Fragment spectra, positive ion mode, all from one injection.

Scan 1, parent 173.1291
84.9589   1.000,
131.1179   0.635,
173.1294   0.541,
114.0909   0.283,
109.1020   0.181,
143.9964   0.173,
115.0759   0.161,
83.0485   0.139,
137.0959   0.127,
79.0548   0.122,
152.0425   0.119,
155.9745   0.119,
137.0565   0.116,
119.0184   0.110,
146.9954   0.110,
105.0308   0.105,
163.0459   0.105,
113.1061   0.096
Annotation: Ion formula probably C8H17N2O2+. Much of the strong signal is not assigned to this ion. Retention time: 1.4 min.

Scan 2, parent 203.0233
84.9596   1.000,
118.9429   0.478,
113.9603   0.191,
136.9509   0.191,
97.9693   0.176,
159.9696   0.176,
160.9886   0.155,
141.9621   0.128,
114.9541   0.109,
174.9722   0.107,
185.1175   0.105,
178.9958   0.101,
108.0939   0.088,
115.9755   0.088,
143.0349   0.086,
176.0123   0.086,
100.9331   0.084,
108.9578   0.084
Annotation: Formula: undetermined. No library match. Retention time: 1.6 min.

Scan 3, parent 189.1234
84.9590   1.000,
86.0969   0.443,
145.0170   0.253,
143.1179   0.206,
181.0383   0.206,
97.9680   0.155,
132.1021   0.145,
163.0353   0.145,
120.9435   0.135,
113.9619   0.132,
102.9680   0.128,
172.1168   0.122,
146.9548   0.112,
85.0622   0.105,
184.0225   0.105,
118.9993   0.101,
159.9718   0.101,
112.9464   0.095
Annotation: C8H17N2O3+; most likely C8H16N2O3 as [M+H]+. No structure assigned. Much of the strong signal is not assigned to this ion. Retention time: 1.5 min.

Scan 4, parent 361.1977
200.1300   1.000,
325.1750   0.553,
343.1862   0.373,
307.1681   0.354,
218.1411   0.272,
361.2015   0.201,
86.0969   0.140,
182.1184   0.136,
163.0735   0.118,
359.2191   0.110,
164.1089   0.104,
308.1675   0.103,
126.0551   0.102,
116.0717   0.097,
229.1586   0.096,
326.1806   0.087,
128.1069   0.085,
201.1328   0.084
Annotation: Composition C16H29N2O7+; not identified further. This scan alone may not settle the call. Retention time: 2.7 min.

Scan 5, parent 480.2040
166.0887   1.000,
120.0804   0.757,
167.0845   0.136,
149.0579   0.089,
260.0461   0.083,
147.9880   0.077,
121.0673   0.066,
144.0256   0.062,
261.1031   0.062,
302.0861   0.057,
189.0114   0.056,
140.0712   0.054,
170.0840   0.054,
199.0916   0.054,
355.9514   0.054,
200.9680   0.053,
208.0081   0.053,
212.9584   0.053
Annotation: Low-mass fragments fit 140.0712 C7H10NO2+, 120.0804 C8H10N+. Formula: undetermined. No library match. Retention time: 1.0 min.

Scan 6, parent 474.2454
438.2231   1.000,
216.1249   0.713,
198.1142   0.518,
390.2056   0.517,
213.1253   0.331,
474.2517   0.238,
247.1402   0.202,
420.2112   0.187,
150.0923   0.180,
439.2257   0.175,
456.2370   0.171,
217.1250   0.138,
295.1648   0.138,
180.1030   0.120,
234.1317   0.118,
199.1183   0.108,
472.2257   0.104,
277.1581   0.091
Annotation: Mass differences fit 2 H2O to 438.2231. Low-mass fragments fit 150.0923 C9H12NO+. Formula: undetermined. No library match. Retention time: 2.6 min.

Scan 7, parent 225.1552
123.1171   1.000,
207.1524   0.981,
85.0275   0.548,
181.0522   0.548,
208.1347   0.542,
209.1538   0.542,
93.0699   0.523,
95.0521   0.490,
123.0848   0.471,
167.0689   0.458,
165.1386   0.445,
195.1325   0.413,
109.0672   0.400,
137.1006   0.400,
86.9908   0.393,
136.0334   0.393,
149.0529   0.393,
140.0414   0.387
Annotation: Formula: undetermined. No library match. Retention time: 2.8 min.

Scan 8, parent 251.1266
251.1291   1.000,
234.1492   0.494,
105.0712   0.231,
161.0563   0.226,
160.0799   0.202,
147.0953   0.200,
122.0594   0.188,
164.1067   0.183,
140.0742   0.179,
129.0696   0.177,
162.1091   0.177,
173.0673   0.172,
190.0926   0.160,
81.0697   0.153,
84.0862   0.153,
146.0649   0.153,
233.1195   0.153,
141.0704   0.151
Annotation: Low-mass fragments fit 129.0696 C10H9+, 81.0697 C6H9+. Formula: undetermined. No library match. Retention time: 2.8 min.

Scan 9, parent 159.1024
97.0649   1.000 [C6H9O+ (loss of C2H6O2)],
141.0918   0.961 [C8H13O2+ (loss of H2O)],
81.0703   0.117 [C6H9+ (loss of C2H6O3)],
99.0803   0.105 [C6H11O+ (loss of C2H4O2)],
98.0680   0.099,
159.1062   0.078,
95.0845   0.067,
123.0794   0.060,
142.0945   0.048,
79.0536   0.041 [C6H7+ (loss of C2H8O3)],
84.0452   0.040
Annotation: C8H15O3+; most likely C8H14O3 as [M+H]+. No structure assigned. This scan alone may not settle the call. (p = 0.88). Retention time: 2.7 min.

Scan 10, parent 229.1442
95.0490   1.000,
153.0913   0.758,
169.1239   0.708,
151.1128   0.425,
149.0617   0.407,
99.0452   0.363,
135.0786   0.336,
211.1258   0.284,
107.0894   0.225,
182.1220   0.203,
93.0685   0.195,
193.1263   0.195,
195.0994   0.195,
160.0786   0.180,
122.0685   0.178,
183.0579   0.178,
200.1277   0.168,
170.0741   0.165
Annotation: Composition C12H21O4+; not identified further. Much of the strong signal is not assigned to this ion. Retention time: 2.8 min.

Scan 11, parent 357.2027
357.2036   1.000 [precursor],
339.1913   0.202 [C17H27N2O5+ (loss of H2O)],
321.1805   0.138 [C17H25N2O4+ (loss of 2 H2O)],
249.1589   0.136,
207.1502   0.099 [C12H19N2O+],
235.1440   0.091 [C13H19N2O2+],
355.1856   0.061,
151.0853   0.048,
221.1656   0.042 [C13H21N2O+],
267.1699   0.042 [C14H23N2O3+ (loss of C3H6O3)],
225.1577   0.040,
123.0919   0.037 [C7H11N2+],
223.0932   0.035 [C7H15N2O6+],
355.2218   0.035,
340.1901   0.034,
135.0931   0.033,
279.1713   0.032 [C15H23N2O3+ (loss of C2H6O3)],
137.0711   0.030 [C7H9N2O+]
Annotation: Ion formula probably C17H29N2O6+. This scan alone may not settle the call. (p = 0.84). Retention time: 2.7 min.

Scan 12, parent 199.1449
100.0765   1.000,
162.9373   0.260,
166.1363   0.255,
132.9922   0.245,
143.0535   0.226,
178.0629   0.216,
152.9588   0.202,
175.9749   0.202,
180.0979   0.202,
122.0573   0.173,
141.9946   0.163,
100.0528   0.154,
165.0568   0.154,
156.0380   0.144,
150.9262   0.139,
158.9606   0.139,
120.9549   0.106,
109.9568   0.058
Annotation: Ion formula probably C10H19N2O2+. This scan alone may not settle the call. Much of the strong signal is not assigned to this ion. Retention time: 1.3 min.

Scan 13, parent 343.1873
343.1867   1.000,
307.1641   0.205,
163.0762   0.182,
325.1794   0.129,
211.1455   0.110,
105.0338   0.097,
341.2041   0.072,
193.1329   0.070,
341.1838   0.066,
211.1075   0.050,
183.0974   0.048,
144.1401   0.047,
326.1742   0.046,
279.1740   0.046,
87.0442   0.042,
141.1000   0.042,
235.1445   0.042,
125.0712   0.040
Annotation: Composition C16H27N2O6+; not identified further. This scan alone may not settle the call. Retention time: 2.7 min.

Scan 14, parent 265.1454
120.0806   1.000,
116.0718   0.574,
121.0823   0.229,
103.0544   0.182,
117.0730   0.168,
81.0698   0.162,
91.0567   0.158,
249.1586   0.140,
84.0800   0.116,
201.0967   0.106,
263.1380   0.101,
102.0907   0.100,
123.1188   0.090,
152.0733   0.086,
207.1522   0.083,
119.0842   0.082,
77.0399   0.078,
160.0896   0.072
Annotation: Low-mass fragments fit 120.0806 C8H10N+, 103.0544 C8H7+, 81.0698 C6H9+. Formula: undetermined. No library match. Retention time: 2.7 min.

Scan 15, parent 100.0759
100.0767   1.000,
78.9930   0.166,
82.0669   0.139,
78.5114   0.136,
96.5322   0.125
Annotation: Composition C5H10NO+; not identified further. This scan alone may not settle the call. Retention time: 2.2 min.

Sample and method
Source: Homo sapiens
Acquired on: maXis
Material: stool
Clinical group: born by C-section
Treatment: antibiotic use within <6 months
Extract: 90% EtOH
Project: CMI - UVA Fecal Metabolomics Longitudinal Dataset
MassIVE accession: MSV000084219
